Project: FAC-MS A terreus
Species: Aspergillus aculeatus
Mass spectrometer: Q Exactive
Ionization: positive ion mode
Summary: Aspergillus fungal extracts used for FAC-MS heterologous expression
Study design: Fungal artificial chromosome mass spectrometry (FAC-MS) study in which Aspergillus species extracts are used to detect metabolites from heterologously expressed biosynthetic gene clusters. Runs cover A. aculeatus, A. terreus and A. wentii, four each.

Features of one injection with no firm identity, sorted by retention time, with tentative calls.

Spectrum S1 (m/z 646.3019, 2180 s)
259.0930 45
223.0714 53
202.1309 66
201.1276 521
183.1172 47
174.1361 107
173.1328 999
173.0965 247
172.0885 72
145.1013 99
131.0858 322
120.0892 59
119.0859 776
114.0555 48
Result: Low-mass fragments fit 173.1328 C13H17+, 145.1013 C11H13+, 131.0858 C10H11+, 119.0859 C9H11+. No formula scored well. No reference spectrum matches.

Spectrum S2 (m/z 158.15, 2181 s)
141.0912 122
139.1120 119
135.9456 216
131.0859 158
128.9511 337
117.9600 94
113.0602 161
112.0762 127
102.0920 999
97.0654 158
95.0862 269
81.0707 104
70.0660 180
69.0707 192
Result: No formula scored well. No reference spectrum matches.

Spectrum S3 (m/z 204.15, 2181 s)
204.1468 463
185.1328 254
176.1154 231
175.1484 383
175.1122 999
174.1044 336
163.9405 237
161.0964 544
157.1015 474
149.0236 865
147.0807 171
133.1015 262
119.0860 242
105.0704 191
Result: Low-mass fragments fit 157.1015 C12H13+, 133.1015 C10H13+, 119.0860 C9H11+, 105.0704 C8H9+. No formula scored well. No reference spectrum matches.

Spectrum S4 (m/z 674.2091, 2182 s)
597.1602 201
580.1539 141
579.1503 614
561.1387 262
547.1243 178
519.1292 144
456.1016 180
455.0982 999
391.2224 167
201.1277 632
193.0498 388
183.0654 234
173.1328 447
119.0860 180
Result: Low-mass fragments fit 173.1328 C13H17+, 119.0860 C9H11+. No formula scored well. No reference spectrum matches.

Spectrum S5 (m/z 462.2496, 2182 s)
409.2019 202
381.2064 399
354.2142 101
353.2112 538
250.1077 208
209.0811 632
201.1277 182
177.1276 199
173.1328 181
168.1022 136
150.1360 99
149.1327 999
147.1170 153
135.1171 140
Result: Low-mass fragments fit 173.1328 C13H17+, 147.1170 C11H15+. No formula scored well. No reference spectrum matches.

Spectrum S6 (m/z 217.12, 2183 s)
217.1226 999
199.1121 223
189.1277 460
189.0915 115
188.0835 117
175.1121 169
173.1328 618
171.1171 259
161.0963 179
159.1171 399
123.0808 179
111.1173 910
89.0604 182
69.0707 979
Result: Low-mass fragments fit 123.0808 C8H11O+, 111.1173 C8H15+, 89.0604 C4H9O2+, 69.0707 C5H9+. Commonly read as 89.0604 (polyethylene glycol unit), though other structures fit. No formula scored well. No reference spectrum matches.

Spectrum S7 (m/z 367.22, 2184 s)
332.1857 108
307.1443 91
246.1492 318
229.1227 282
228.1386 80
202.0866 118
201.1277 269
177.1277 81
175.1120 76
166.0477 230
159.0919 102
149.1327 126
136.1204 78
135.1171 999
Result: Low-mass fragments fit 159.0919 C10H11N2+. No formula scored well. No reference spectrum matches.

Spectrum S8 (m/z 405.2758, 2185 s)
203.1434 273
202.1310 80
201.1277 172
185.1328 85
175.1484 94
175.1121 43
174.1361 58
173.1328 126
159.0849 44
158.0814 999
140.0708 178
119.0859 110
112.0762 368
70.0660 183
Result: Low-mass fragments fit 173.1328 C13H17+, 119.0859 C9H11+, 112.0762 C6H10NO+, 70.0660 C4H8N+. Commonly read as 70.0660 (proline immonium), though other structures fit. No formula scored well. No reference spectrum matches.
